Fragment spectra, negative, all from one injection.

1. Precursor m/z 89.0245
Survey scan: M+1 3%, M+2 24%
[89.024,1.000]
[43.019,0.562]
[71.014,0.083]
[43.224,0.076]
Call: Composition C3H5O3-; not identified further. Confidence 1.00. Eluted at 17.6 min. CE 77.
Peaks:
89.024 C3H5O3- precursor
71.014 C3H3O2- (loss of H2O)
43.019 C2H3O- (loss of CH2O2)

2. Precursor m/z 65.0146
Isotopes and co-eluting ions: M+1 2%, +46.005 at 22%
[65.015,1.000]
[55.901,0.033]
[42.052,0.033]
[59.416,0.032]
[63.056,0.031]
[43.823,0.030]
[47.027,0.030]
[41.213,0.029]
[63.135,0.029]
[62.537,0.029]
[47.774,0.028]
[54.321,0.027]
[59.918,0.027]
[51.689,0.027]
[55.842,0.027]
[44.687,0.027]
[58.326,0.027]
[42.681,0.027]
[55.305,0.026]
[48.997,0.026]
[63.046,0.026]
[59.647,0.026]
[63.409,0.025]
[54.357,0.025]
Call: C3HN2-; most likely C3H2N2 as [M-H]-. No structure assigned. Eluted at 17.6 min. CE 77.

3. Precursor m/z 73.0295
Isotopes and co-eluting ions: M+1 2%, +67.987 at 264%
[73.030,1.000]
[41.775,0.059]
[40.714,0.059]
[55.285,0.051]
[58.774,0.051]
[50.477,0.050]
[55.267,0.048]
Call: Composition C3H5O2-; not identified further. This scan alone may not settle the call. Eluted at 17.6 min. CE 77.

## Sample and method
Organism or sample type: Escherichia coli
Instrument: Thermo Orbitrap Exploris 240
This injection: strain: clinical isolate; time: 2 h; dose: 4x MIC; material: bacterial cell pellet
Data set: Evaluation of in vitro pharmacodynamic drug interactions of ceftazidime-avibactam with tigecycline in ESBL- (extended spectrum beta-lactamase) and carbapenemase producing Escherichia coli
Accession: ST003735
